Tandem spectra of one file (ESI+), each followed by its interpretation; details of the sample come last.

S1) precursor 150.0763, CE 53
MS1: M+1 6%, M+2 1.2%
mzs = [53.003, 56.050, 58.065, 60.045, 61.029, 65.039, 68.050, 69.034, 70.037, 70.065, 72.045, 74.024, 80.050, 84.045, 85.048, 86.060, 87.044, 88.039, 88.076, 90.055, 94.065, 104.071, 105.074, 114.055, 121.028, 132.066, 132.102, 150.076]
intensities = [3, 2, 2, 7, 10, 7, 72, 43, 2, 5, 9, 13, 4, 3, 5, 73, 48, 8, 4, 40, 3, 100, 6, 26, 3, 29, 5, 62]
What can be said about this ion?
[M+H]+ of C5H11NO4; best candidate, uncertain: NC(CC(O)CO)C(=O)O. Likely class: Carboxylic acids and derivatives. RT 15.7 min.
Chance of each structure for C5H11NO4 [M+H]+: 0.64 NC(CC(O)CO)C(=O)O; 0.06 2-amino-4,4-dihydroxy-3-methylbutanoic acid, CC(C(O)O)C(N)C(=O)O; 0.30 none of these
Assigned peaks: 60.045 C2H6NO+; 61.029 C2H5O2+; 68.050 C4H6N+; 69.034 C4H5O+; 70.065 C4H8N+; 72.045 C3H6NO+; 74.024 C2H4NO2+; 86.060 C4H8NO+; 87.044 C4H7O2+; 88.039 C3H6NO2+; 90.055 C3H8NO2+; 104.071 C4H10NO2+; 114.055 C5H8NO2+; 132.066 C5H10NO3+; 150.076 C5H12NO4+ precursor

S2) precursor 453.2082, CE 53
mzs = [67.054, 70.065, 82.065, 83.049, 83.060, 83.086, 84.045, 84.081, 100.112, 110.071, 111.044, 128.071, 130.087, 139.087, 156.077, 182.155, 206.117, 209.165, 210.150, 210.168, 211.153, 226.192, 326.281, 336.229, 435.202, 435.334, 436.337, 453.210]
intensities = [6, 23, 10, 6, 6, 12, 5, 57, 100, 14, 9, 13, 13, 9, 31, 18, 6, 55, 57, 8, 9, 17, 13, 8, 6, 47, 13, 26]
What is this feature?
By mass alone: 156.077 C6H10N3O2+, 139.087 C7H11N2O+, 130.087 C6H12NO2+, 128.071 C6H10NO2+, 111.044 C6H7O2+, 110.071 C5H8N3+, 100.112 C6H14N+, 84.081 C5H10N+, 83.086 C6H11+, 83.060 C4H7N2+, 83.049 C5H7O+, 82.065 C5H8N+, 70.065 C4H8N+, 67.054 C5H7+. Commonly read as 84.081 (lysine or pipecolate immonium), 70.065 (proline immonium), though other structures fit. The spectrum may be mixed. RT 15.6 min.

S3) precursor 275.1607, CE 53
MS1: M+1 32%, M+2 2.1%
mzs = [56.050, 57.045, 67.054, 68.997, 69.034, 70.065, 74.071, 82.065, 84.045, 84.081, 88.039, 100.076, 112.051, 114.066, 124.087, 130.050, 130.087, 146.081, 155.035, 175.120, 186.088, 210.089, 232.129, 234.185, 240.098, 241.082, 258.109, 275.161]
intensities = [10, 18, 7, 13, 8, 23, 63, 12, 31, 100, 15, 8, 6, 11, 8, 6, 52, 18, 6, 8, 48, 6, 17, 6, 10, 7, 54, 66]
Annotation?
Ion formula probably C12H23N2O5+. This spectrum alone may not be enough to confirm it. RT 15.6 min.
Assigned peaks: 56.050 C3H6N+; 57.045 C2H5N2+; 67.054 C5H7+; 68.997 C3HO2+; 69.034 C4H5O+; 70.065 C4H8N+; 82.065 C5H8N+; 84.045 C4H6NO+; 84.081 C5H10N+; 88.039 C3H6NO2+; 100.076 C5H10NO+; 130.050 C5H8NO3+; 130.087 C6H12NO2+; 146.081 C6H12NO3+; 275.161 C12H23N2O5+ precursor

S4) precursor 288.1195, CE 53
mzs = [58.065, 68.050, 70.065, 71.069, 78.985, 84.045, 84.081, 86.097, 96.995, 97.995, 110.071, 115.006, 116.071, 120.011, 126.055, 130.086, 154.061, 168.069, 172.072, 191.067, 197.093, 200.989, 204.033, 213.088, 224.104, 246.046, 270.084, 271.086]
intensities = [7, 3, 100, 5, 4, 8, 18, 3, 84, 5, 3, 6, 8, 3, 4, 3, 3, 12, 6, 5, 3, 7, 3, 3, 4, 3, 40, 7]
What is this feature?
Ion formula probably C11H18N3O6+. The spectrum may be mixed. RT 15.7 min.

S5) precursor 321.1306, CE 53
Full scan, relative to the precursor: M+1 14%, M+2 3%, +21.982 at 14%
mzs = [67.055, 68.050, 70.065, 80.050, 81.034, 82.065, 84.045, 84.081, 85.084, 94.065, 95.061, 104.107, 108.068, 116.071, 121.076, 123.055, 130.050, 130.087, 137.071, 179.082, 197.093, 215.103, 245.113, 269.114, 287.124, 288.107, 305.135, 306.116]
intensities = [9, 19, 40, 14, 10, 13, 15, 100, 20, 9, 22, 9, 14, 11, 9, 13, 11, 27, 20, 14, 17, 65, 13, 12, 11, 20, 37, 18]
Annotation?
Ion formula probably C12H21N2O8+. This scan alone may not settle the call. RT 15.6 min.
Assigned peaks: 67.055 C5H7+; 68.050 C4H6N+; 70.065 C4H8N+; 80.050 C5H6N+; 81.034 C5H5O+; 82.065 C5H8N+; 84.045 C4H6NO+; 84.081 C5H10N+; 94.065 C6H8N+; 95.061 C5H7N2+; 104.107 C5H14NO+; 108.068 C6H8N2+•; 116.071 C5H10NO2+; 121.076 C7H9N2+; 123.055 C6H7N2O+; 130.050 C5H8NO3+; 130.087 C6H12NO2+; 137.071 C7H9N2O+; 179.082 C9H11N2O2+; 197.093 C9H13N2O3+; 215.103 C9H15N2O4+; 245.113 C10H17N2O5+

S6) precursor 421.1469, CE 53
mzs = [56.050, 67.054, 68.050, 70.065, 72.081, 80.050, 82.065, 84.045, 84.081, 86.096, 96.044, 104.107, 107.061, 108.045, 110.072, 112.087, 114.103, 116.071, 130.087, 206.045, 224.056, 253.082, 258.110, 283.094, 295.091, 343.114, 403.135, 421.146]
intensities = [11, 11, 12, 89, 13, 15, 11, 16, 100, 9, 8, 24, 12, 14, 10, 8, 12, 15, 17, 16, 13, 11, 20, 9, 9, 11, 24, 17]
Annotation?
Candidate ion formulas, none certain: C17H21N6O7+ 0.52; C16H25N2O11+ 0.29. If right, neutral C17H20N6O7, [M+H]+. If C17H21N6O7+: peaks explained: 403.135 C17H19N6O6+, 253.082 C11H13N2O5+, 224.056 C10H10NO5+, 206.045 C10H8NO4+, 130.087 C6H12NO2+, 116.071 C5H10NO2+, 114.103 C5H12N3+, 112.087 C5H10N3+, 110.072 C5H8N3+, 108.045 C6H6NO+, 107.061 C6H7N2+, 104.107 C5H14NO+, 96.044 C5H6NO+, 86.096 C5H12N+, 84.081 C5H10N+, 84.045 C4H6NO+, 82.065 C5H8N+, 80.050 C5H6N+, 72.081 C4H10N+, 70.065 C4H8N+, 68.050 C4H6N+, 67.054 C5H7+, 56.050 C3H6N+. The spectrum may be mixed. RT 15.6 min.

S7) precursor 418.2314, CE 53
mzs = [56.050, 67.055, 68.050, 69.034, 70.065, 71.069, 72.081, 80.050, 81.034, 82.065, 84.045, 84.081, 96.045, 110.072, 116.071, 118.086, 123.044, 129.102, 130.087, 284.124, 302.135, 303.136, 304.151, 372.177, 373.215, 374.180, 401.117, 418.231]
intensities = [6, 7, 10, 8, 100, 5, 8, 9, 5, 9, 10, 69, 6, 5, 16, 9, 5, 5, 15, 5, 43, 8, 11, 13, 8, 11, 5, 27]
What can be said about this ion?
By mass alone: 130.087 C6H12NO2+, 118.086 C5H12NO2+, 116.071 C5H10NO2+, 110.072 C5H8N3+, 96.045 C5H6NO+, 84.081 C5H10N+, 84.045 C4H6NO+, 82.065 C5H8N+, 81.034 C5H5O+, 80.050 C5H6N+, 72.081 C4H10N+, 70.065 C4H8N+, 69.034 C4H5O+, 68.050 C4H6N+, 67.055 C5H7+, 56.050 C3H6N+. Commonly read as 84.081 (lysine or pipecolate immonium), 70.065 (proline immonium), though other structures fit. The spectrum may be mixed. RT 15.5 min.

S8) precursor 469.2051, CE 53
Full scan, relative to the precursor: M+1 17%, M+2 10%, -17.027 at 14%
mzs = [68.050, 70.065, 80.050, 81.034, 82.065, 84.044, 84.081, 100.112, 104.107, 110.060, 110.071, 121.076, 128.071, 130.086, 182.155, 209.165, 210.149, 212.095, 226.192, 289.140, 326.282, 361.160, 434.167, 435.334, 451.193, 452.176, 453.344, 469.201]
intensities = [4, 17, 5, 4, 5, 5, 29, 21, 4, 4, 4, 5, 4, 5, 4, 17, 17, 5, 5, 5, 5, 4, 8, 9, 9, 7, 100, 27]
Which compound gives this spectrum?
By mass alone: 130.086 C6H12NO2+, 100.112 C6H14N+, 84.081 C5H10N+, 80.050 C5H6N+, 70.065 C4H8N+. Commonly read as 84.081 (lysine or pipecolate immonium), 70.065 (proline immonium), though other structures fit. RT 15.6 min.

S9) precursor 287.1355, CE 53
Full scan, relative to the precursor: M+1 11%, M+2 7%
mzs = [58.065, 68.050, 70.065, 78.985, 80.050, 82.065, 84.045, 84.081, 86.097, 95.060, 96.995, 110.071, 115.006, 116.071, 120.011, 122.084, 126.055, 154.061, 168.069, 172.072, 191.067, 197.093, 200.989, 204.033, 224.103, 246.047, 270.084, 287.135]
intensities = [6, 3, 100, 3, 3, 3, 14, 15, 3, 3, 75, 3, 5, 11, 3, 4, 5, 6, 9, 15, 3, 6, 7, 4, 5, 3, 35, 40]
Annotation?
By mass alone: 172.072 C6H10N3O3+, 154.061 C6H8N3O2+, 116.071 C5H10NO2+, 84.081 C5H10N+, 84.045 C4H6NO+, 70.065 C4H8N+, 58.065 C3H8N+. Commonly read as 84.081 (lysine or pipecolate immonium), 70.065 (proline immonium), though other structures fit. RT 15.6 min.

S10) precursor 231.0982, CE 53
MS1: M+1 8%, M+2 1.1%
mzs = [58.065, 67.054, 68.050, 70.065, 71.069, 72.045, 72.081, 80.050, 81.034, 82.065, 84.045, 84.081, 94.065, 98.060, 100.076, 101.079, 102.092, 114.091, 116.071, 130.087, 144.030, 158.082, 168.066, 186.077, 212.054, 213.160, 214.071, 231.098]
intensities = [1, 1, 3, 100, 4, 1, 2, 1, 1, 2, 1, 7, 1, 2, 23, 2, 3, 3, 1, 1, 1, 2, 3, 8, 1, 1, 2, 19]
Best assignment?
[M+H]+ of C9H14N2O5; a weak lead is H-Pro-Asp-OH, O=C(O)CC(NC(=O)C1CCCN1)C(=O)O or something close to it. RT 15.7 min.
Chance of each structure for C9H14N2O5 [M+H]+: 0.58 H-Pro-Asp-OH, O=C(O)CC(NC(=O)C1CCCN1)C(=O)O; 0.42 none of these
Assigned peaks: 70.065 C4H8N+; 84.081 C5H10N+; 100.076 C5H10NO+; 186.077 C8H12NO4+; 231.098 C9H15N2O5+ precursor

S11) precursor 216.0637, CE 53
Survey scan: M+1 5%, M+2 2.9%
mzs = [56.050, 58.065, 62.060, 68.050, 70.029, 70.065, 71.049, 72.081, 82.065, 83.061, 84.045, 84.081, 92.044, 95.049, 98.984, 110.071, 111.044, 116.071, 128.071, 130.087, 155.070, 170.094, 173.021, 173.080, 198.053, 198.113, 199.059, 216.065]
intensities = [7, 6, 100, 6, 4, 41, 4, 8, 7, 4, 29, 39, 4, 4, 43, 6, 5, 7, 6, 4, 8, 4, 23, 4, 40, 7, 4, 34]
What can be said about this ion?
Likely glycerol-3-phosphoethanolamine, NCCOP(=O)(O)OCC(O)CO (C5H14NO6P, [M+H]+). RT 15.6 min.
Chance of each structure for C5H14NO6P [M+H]+: 0.87 glycerol-3-phosphoethanolamine, NCCOP(=O)(O)OCC(O)CO; 0.13 none of these
Assigned peaks: 56.050 C3H6N+; 58.065 C3H8N+; 62.060 C2H8NO+; 68.050 C4H6N+; 70.065 C4H8N+; 72.081 C4H10N+; 82.065 C5H8N+; 84.045 C4H6NO+; 84.081 C5H10N+; 98.984 H4O4P+; 116.071 C5H10NO2+; 173.021 C3H10O6P+; 198.053 C5H13NO5P+; 216.065 C5H15NO6P+ precursor

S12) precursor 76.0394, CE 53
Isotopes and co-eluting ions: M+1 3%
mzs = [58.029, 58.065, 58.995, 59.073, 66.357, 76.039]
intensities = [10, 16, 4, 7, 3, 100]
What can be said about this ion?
The ion is C2H6NO2+. RT 15.7 min.

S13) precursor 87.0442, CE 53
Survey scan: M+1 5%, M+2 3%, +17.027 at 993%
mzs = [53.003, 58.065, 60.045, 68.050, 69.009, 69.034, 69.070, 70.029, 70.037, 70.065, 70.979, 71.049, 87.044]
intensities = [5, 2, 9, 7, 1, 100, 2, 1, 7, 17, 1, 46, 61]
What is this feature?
Losses from the precursor: H2O to 69.034. By mass alone: 71.049 C4H7O+, 69.034 C4H5O+. RT 15.7 min.

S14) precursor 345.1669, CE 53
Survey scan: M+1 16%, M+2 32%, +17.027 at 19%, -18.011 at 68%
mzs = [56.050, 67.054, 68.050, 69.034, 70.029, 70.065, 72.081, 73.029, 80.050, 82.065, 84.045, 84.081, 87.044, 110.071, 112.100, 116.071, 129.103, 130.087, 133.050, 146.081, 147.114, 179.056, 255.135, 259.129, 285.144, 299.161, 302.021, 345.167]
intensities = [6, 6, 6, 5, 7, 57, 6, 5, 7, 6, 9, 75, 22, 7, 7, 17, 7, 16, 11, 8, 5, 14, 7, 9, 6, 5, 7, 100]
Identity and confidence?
Candidate ion formulas, none certain: C15H25N2O7+ 0.58. If right, neutral C15H24N2O7, [M+H]+. If C15H25N2O7+: main product ions: 299.161 C14H23N2O5+, 285.144 C13H21N2O5+, 259.129 C11H19N2O5+, 255.135 C12H19N2O4+, 179.056 C6H11O6+, 147.114 C6H15N2O2+, 146.081 C6H12NO3+, 133.050 C5H9O4+, 130.087 C6H12NO2+, 129.103 C6H13N2O+, 116.071 C5H10NO2+, 87.044 C4H7O2+, 84.081 C5H10N+, 84.045 C4H6NO+, 82.065 C5H8N+, 80.050 C5H6N+, 73.029 C3H5O2+, 72.081 C4H10N+, 70.065 C4H8N+, 70.029 C3H4NO+, 69.034 C4H5O+, 68.050 C4H6N+, 67.054 C5H7+, 56.050 C3H6N+. RT 15.6 min.

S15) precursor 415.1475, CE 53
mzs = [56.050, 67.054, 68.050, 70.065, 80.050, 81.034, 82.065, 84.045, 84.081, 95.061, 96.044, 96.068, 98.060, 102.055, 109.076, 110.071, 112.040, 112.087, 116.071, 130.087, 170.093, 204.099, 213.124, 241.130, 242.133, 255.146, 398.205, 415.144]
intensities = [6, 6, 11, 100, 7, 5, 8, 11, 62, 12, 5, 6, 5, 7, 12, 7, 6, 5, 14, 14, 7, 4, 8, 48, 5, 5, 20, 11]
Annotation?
By mass alone: 170.093 C7H12N3O2+, 130.087 C6H12NO2+, 116.071 C5H10NO2+, 112.087 C5H10N3+, 112.040 C5H6NO2+, 110.071 C5H8N3+, 109.076 C6H9N2+, 102.055 C4H8NO2+, 98.060 C5H8NO+, 96.044 C5H6NO+, 95.061 C5H7N2+, 84.081 C5H10N+, 84.045 C4H6NO+, 82.065 C5H8N+, 81.034 C5H5O+, 80.050 C5H6N+, 70.065 C4H8N+, 68.050 C4H6N+, 67.054 C5H7+, 56.050 C3H6N+. Commonly read as 84.081 (lysine or pipecolate immonium), 70.065 (proline immonium), though other structures fit. Candidate ion formulas, none certain: C17H27N4O4S2+ 0.39. The spectrum may be mixed. RT 15.6 min.

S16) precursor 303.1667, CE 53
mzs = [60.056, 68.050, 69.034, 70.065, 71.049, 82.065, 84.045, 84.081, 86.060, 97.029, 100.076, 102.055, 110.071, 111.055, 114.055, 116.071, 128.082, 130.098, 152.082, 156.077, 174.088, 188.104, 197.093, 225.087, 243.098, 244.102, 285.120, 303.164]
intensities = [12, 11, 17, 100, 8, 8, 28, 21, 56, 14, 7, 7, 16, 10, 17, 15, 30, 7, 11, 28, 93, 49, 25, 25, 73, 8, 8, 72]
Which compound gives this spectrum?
Candidate ion formulas, none certain: C12H23N4O5+ 0.74. If right, neutral C12H22N4O5, [M+H]+. If C12H23N4O5+: fragment formulas: 243.098 C10H15N2O5+, 225.087 C10H13N2O4+, 197.093 C9H13N2O3+, 188.104 C7H14N3O3+, 174.088 C6H12N3O3+, 156.077 C6H10N3O2+, 152.082 C7H10N3O+, 130.098 C5H12N3O+, 128.082 C5H10N3O+, 116.071 C5H10NO2+, 114.055 C5H8NO2+, 111.055 C5H7N2O+, 110.071 C5H8N3+, 102.055 C4H8NO2+, 100.076 C5H10NO+, 97.029 C5H5O2+, 86.060 C4H8NO+, 84.081 C5H10N+, 84.045 C4H6NO+, 82.065 C5H8N+, 71.049 C4H7O+, 70.065 C4H8N+, 69.034 C4H5O+, 68.050 C4H6N+. The spectrum may be mixed. RT 15.6 min.

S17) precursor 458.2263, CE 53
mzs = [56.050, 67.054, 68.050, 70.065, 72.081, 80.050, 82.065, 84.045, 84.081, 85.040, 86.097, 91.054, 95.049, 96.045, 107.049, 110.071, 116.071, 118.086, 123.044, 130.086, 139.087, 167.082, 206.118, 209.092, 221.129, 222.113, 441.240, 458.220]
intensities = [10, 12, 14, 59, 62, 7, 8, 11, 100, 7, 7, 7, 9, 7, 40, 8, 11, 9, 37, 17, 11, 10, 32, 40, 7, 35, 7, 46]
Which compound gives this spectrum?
By mass alone: 167.082 C8H11N2O2+, 139.087 C7H11N2O+, 130.086 C6H12NO2+, 123.044 C7H7O2+, 118.086 C5H12NO2+, 116.071 C5H10NO2+, 110.071 C5H8N3+, 107.049 C7H7O+, 96.045 C5H6NO+, 95.049 C6H7O+, 91.054 C7H7+, 86.097 C5H12N+, 85.040 C3H5N2O+, 84.081 C5H10N+, 84.045 C4H6NO+, 82.065 C5H8N+, 80.050 C5H6N+, 72.081 C4H10N+, 70.065 C4H8N+, 68.050 C4H6N+, 67.054 C5H7+, 56.050 C3H6N+. Commonly read as 84.081 (lysine or pipecolate immonium), 70.065 (proline immonium), though other structures fit. The spectrum may be mixed. RT 15.5 min.

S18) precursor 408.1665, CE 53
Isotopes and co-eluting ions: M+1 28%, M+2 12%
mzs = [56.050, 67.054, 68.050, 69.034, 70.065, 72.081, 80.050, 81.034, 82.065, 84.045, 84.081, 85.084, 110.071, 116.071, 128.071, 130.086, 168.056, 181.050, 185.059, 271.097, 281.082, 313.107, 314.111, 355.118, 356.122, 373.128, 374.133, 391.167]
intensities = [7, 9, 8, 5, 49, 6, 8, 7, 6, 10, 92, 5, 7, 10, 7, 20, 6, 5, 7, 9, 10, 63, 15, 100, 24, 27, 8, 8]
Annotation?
Losses from the precursor: H2O + NH3 to 373.128. Candidate ion formulas, none certain: C20H26NO8+ 0.66. If C20H26NO8+: peaks explained: 373.128 C20H21O7+, 355.118 C20H19O6+, 313.107 C18H17O5+, 281.082 C17H13O4+, 271.097 C16H15O4+, 185.059 C12H9O2+, 181.050 C9H9O4+, 81.034 C5H5O+, 69.034 C4H5O+, 67.054 C5H7+. RT 15.6 min.

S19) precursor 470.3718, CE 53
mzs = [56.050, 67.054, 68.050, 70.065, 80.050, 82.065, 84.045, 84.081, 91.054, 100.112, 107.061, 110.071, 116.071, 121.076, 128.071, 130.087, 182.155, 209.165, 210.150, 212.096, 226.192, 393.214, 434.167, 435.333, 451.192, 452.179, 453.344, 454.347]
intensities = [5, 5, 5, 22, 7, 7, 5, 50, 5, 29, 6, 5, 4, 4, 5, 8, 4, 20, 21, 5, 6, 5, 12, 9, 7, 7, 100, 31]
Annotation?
Losses from the precursor: NH3 to 453.344. By mass alone: 130.087 C6H12NO2+, 110.071 C5H8N3+, 107.061 C6H7N2+, 100.112 C6H14N+, 84.081 C5H10N+, 84.045 C4H6NO+, 82.065 C5H8N+, 80.050 C5H6N+, 70.065 C4H8N+, 68.050 C4H6N+. Commonly read as 84.081 (lysine or pipecolate immonium), 70.065 (proline immonium), though other structures fit. The spectrum may be mixed. RT 15.6 min.

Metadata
Organism listed for the study: Mus musculus
MS platform: Thermo Q Exactive Orbitrap
Sample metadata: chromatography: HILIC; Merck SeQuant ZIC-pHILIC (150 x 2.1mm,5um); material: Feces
Study: Human to mouse microbiota transfer model demonstrates disease-modifying effects of the short-chain fatty acid biotherapy modified microbiota
